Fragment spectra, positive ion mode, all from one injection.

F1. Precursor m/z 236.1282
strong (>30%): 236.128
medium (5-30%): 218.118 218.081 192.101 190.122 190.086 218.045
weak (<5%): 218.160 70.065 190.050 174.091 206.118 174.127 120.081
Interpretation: Likely formula C13H17NO3 ([M+H]+, ion C13H18NO3+). RT = 0.9 min.
Structure candidates for C13H17NO3 [M+H]+, most likely first: 7% Virosine B, O=C1C=C2CC3C(O)CC2(O1)C1CCCCN31; 6% O=C1C=C2CC(O)C3CC2(O1)C1CCCCN31; 6% Phe-C4:0, CCCC(=O)NC(Cc1ccccc1)C(=O)O; 81% none of these
Peak assignments: 70.065: C4H8N+; 120.081: C8H10N+; 174.091: C11H12NO+ loss of C2H6O2; 174.127: C12H16N+ loss of CH2O3; 190.086: C11H12NO2+ loss of C2H6O; 190.122: C12H16NO+ loss of CH2O2; 192.101: C11H14NO2+ loss of C2H4O; 206.118: C12H16NO2+ loss of CH2O; 218.118: C13H16NO2+ loss of H2O; 236.128: C13H18NO3+ precursor

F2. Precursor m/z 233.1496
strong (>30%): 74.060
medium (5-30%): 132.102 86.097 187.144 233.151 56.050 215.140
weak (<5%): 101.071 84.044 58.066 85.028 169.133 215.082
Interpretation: Likely formula C10H20N2O4 ([M+H]+, ion C10H21N2O4+). Likely class: Carboxylic acids and derivatives. RT = 0.6 min.
Structure candidates for C10H20N2O4 [M+H]+, most likely first: 30% Threonylleucine, CC(C)CC(NC(=O)C(N)C(C)O)C(=O)O; 10% Thr-Ile, CCC(C)C(NC(=O)C(N)C(C)O)C(=O)O; 60% none of these
Peak assignments: 56.050: C3H6N+; 74.060: C3H8NO+; 86.097: C5H12N+; 132.102: C6H14NO2+; 187.144: C9H19N2O2+ loss of CH2O2; 215.140: C10H19N2O3+ loss of H2O; 233.151: C10H21N2O4+ precursor

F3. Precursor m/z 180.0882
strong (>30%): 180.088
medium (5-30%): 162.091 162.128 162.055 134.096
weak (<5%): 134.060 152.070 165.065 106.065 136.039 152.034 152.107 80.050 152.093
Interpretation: Ion formula C7H10N5O+; adduct and structure open. This scan alone may not settle the call. RT = 0.6 min

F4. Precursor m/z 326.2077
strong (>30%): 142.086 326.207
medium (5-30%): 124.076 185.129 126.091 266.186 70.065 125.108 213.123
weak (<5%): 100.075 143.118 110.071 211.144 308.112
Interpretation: Likely formula C16H27N3O4 ([M+H]+, ion C16H28N3O4+). This scan alone may not settle the call. RT = 0.7 min.
Structure candidates for C16H27N3O4 [M+H]+, most likely first: 45% Ile-Pro-Pro, CCC(C)C(N)C(=O)N1CCCC1C(=O)N1CCCC1C(=O)O; 10% Leu-Pro-Pro, CC(C)CC(N)C(=O)N1CCCC1C(=O)N1CCCC1C(=O)O; 45% none of these
Peak assignments: 70.065: C4H8N+; 100.075: C5H10NO+; 124.076: C7H10NO+; 125.108: C7H13N2+; 126.091: C7H12NO+; 142.086: C7H12NO2+; 185.129: C9H17N2O2+; 213.123: C10H17N2O3+; 266.186: C14H24N3O2+ loss of C2H4O2; 326.207: C16H28N3O4+ precursor

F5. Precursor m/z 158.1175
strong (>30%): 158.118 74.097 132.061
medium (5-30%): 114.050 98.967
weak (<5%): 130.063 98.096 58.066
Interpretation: Ion formula probably C8H16NO2+. RT = 0.3 min

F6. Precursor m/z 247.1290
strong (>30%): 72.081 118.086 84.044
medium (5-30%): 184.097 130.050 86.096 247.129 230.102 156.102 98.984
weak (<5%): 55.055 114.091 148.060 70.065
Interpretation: [M+H]+ of C10H18N2O5, probably gamma-glutamylvaline, CC(C)C(NC(=O)CCC(N)C(=O)O)C(=O)O. Likely class: Carboxylic acids and derivatives. RT = 0.5 min.
Structure candidates for C10H18N2O5 [M+H]+, most likely first: 70% gamma-glutamylvaline, CC(C)C(NC(=O)CCC(N)C(=O)O)C(=O)O; 4% 2-amino-5-[[(1S)-1-carboxybutyl]amino]-5-oxopentanoic acid, CCCC(NC(=O)CCC(N)C(=O)O)C(=O)O; 26% none of these
Peak assignments: 72.081: C4H10N+ valine immonium; 84.044: C4H6NO+; 86.096: C5H12N+; 118.086: C5H12NO2+; 130.050: C5H8NO3+; 156.102: C8H14NO2+ loss of C2H5NO3; 184.097: C9H14NO3+ loss of CH5NO2; 230.102: C10H16NO5+ loss of NH3; 247.129: C10H19N2O5+ precursor

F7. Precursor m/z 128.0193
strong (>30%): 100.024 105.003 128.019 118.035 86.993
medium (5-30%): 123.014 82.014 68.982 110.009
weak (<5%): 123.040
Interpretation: Reads as magnesium adduct ion (MgC3H6NO3+). RT = 0.2 min

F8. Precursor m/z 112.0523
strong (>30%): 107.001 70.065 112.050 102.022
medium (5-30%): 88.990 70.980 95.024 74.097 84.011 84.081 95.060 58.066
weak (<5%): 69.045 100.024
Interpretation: Small ions: 95.024 C4H3N2O+. No formula scored well. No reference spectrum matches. RT = 0.3 min

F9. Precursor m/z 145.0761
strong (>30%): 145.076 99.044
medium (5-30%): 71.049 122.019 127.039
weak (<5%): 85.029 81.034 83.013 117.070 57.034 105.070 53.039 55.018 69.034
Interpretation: Ion formula probably C9H9N2+. Another ion of the same compound would help confirm this. RT = 0.7 min

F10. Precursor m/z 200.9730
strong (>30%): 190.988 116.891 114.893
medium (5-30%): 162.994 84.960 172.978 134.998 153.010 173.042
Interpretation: Reads as calcium adduct ion (CaC8H3NO3+). This scan alone may not settle the call. RT = 0.2 min

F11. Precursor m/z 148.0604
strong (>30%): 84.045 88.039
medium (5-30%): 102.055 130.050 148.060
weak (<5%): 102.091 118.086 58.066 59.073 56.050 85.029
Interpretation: Tentatively glutamic acid, NC(CCC(=O)O)C(=O)O (C5H9NO4, [M+H]+). RT = 0.4 min.
Structure candidates for C5H9NO4 [M+H]+, most likely first: 51% glutamic acid, NC(CCC(=O)O)C(=O)O; 8% CC(N)(CC(=O)O)C(=O)O; 7% 3-Aminopentanedioic acid, NC(CC(=O)O)CC(=O)O; 3% N-methyl-d-aspartic acid, CNC(CC(=O)O)C(=O)O; 31% none of these
Peak assignments: 58.066: C3H8N+ loss of C2H2O4; 84.045: C4H6NO+ loss of CH2O2 + H2O; 88.039: C3H6NO2+ loss of C2H4O2; 102.055: C4H8NO2+ loss of CH2O2; 130.050: C5H8NO3+ loss of H2O; 148.060: C5H10NO4+ precursor

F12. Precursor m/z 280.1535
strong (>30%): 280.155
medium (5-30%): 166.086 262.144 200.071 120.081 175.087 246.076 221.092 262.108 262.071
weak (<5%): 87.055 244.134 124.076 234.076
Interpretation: Tentative formulas, best first: C15H22NO4+ (60% of fragment height). Top candidate: [M+H]+ of C15H21NO4. Assuming C15H22NO4+: peaks explained: 262.144 C15H20NO3+, 244.134 C15H18NO2+, 200.071 C12H10NO2+, 166.086 C9H12NO2+, 124.076 C7H10NO+, 120.081 C8H10N+. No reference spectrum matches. RT = 0.8 min

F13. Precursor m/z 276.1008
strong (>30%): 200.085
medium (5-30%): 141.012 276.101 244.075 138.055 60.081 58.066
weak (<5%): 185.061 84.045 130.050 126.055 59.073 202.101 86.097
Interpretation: Ion formula probably C10H18N3O4S+. Another ion of the same compound would help confirm this. RT = 0.4 min.
Peak assignments: 58.066: C3H8N+; 60.081: C3H10N+; 138.055: C7H8NO2+; 141.012: C5H5N2OS+; 200.085: C8H14N3OS+ loss of C2H4O3; 244.075: C9H14N3O3S+ loss of CH4O; 276.101: C10H18N3O4S+ precursor

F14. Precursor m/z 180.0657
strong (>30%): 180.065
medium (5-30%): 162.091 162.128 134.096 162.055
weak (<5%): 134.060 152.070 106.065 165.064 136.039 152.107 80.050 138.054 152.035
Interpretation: Likely formula C9H9NO3 ([M+H]+, ion C9H10NO3+). RT = 0.6 min

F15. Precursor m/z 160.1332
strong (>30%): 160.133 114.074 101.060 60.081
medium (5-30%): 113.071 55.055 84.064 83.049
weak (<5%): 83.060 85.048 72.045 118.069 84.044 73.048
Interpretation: Ion formula probably C8H18NO2+. RT = 0.3 min.
Peak assignments: 55.055: C4H7+; 60.081: C3H10N+; 72.045: C3H6NO+ loss of C5H12O; 83.049: C5H7O+ loss of C3H11NO; 84.044: C4H6NO+ loss of C4H12O; 101.060: C5H9O2+ loss of C3H9N; 160.133: C8H18NO2+ precursor

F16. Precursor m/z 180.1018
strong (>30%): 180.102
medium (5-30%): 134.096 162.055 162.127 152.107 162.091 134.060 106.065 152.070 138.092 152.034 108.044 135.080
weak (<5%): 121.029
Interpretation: Likely formula C10H13NO2 ([M+H]+, ion C10H14NO2+). RT = 0.8 min.
Peak assignments: 106.065: C7H8N+ loss of C3H6O2; 108.044: C6H6NO+ loss of C4H8O; 121.029: C7H5O2+ loss of C3H9N; 134.060: C8H8NO+ loss of C2H6O; 134.096: C9H12N+ loss of CH2O2; 135.080: C9H11O+ loss of CH3NO; 138.092: C8H12NO+ loss of C2H2O; 152.070: C8H10NO2+ loss of C2H4; 152.107: C9H14NO+ loss of CO; 162.091: C10H12NO+ loss of H2O; 180.102: C10H14NO2+ precursor

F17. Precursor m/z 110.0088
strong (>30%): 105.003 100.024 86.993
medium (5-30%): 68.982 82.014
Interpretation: Reads as magnesium adduct ion (MgC3H4NO2+). RT = 0.2 min

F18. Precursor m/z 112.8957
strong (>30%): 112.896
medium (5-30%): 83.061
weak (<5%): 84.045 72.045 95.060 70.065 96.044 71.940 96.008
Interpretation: No formula scored well. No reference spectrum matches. RT = 0.3 min

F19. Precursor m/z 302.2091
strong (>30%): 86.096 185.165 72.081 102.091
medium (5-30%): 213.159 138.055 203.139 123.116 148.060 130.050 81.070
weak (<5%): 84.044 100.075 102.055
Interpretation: Ion formula probably C14H28N3O4+. RT = 0.7 min.
Structure candidates for C14H27N3O4 [M+H]+, most likely first: 9% Leu-Val-Ala, CC(C)CC(N)C(=O)NC(C(=O)NC(C)C(=O)O)C(C)C; 8% Leu-Ala-Val, CC(C)CC(N)C(=O)NC(C)C(=O)NC(C(=O)O)C(C)C; 6% Ile-Val-Ala, CCC(C)C(N)C(=O)NC(C(=O)NC(C)C(=O)O)C(C)C; 6% Val-Leu-Ala, CC(C)CC(NC(=O)C(N)C(C)C)C(=O)NC(C)C(=O)O; 6% Val-Ile-Ala, CCC(C)C(NC(=O)C(N)C(C)C)C(=O)NC(C)C(=O)O; 65% none of these
Peak assignments: 72.081: C4H10N+; 81.070: C6H9+; 84.044: C4H6NO+; 86.096: C5H12N+; 100.075: C5H10NO+; 102.055: C4H8NO2+; 102.091: C5H12NO+; 130.050: C5H8NO3+; 138.055: C7H8NO2+; 148.060: C5H10NO4+; 185.165: C10H21N2O+; 203.139: C9H19N2O3+ loss of C5H9NO; 213.159: C11H21N2O2+ loss of C3H7NO2

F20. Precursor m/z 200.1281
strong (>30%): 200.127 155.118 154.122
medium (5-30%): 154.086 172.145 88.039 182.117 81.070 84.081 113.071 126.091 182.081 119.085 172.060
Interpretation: Ion formula C10H18NO3+; adduct and structure open. Likely class: Carboxylic acids and derivatives. RT = 0.9 min.
Peak assignments: 81.070: C6H9+; 84.081: C5H10N+; 88.039: C3H6NO2+; 119.085: C9H11+ loss of CH7NO3; 126.091: C7H12NO+ loss of C3H6O2; 154.086: C8H12NO2+ loss of C2H6O; 154.122: C9H16NO+ loss of CH2O2; 182.117: C10H16NO2+ loss of H2O; 200.127: C10H18NO3+ precursor

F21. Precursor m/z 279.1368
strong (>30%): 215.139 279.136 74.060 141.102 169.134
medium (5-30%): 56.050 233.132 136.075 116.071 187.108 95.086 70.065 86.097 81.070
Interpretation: Likely formula C11H22N2O4S ([M+H]+, ion C11H23N2O4S+). Likely class: Carboxylic acids and derivatives. This scan alone may not settle the call. RT = 0.6 min.
Peak assignments: 56.050: C3H6N+; 70.065: C4H8N+; 74.060: C3H8NO+; 81.070: C6H9+; 86.097: C5H12N+; 95.086: C7H11+; 116.071: C5H10NO2+; 136.075: C8H10NO+; 141.102: C7H13N2O+; 169.134: C9H17N2O+; 187.108: C8H15N2O3+ loss of C3H8OS; 215.139: C10H19N2O3+ loss of CH4OS; 233.132: C10H21N2O2S+ loss of CH2O2; 279.136: C11H23N2O4S+ precursor

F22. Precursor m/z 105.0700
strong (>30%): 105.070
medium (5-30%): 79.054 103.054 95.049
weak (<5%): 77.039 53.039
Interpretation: Ion formula C8H9+; adduct and structure open. RT = 0.7 min

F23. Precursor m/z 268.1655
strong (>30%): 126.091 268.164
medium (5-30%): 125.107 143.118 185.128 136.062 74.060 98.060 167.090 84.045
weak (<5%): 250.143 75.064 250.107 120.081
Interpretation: Tentative formulas, best first: C13H22N3O3+ (67% of fragment height). Assuming C13H22N3O3+: assigned ions: 185.128 C9H17N2O2+, 143.118 C7H15N2O+, 126.091 C7H12NO+, 125.107 C7H13N2+, 98.060 C5H8NO+, 84.045 C4H6NO+, 74.060 C3H8NO+. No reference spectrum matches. RT = 0.9 min

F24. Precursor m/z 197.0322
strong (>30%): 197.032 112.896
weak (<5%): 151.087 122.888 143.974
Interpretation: Ion formula C6H10KN2O3+; adduct and structure open. Another ion of the same compound would help confirm this. RT = 0.3 min

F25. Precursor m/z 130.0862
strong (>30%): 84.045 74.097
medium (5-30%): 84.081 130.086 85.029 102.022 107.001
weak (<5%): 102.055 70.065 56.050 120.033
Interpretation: Tentatively Pipecolic acid, O=C(O)C1CCCCN1 (C6H11NO2, [M+H]+). Likely class: Carboxylic acids and derivatives. RT = 0.2 min.
Structure candidates for C6H11NO2 [M+H]+, most likely first: 62% Pipecolic acid, O=C(O)C1CCCCN1; 38% none of these
Peak assignments: 74.097: C4H12N+ loss of C2O2; 84.045: C4H6NO+ loss of C2H6O; 84.081: C5H10N+ loss of CH2O2; 85.029: C4H5O2+ loss of C2H7N; 130.086: C6H12NO2+ precursor

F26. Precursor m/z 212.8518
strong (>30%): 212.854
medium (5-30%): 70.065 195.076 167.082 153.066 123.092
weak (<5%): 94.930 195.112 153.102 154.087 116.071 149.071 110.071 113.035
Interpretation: No formula scored well. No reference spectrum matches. RT = 0.3 min

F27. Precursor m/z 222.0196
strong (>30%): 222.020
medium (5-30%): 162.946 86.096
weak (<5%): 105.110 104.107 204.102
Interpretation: [M+K]+ of C5H13NO4S, probably choline sulfate, C[N+](C)(C)CCOS(=O)(=O)[O-]. RT = 0.3 min.
Structure candidates for C5H13NO4S [M+K]+, most likely first: 74% choline sulfate, C[N+](C)(C)CCOS(=O)(=O)[O-]; 26% none of these
Peak assignments: 86.096: C5H12N+; 162.946: C2H4KO4S+ loss of C3H9N; 222.020: C5H13KNO4S+ precursor

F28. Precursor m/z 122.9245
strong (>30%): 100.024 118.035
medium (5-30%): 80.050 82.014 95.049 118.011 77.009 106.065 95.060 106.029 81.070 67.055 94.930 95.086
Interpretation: No formula scored well. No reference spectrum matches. RT = 0.3 min

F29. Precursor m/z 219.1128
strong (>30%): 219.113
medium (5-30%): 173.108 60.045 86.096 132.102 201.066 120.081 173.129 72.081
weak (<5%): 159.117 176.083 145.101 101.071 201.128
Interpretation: Likely formula C12H14N2O2 ([M+H]+, ion C12H15N2O2+). RT = 0.7 min.
Peak assignments: 60.045: C2H6NO+; 72.081: C4H10N+; 101.071: C4H9N2O+; 120.081: C8H10N+ loss of C4H5NO2; 173.108: C11H13N2+ loss of CH2O2; 176.083: C11H12O2+•; 219.113: C12H15N2O2+ precursor

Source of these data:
Source given for the study: environmental samples
Acquired on: Q Exactive
Method: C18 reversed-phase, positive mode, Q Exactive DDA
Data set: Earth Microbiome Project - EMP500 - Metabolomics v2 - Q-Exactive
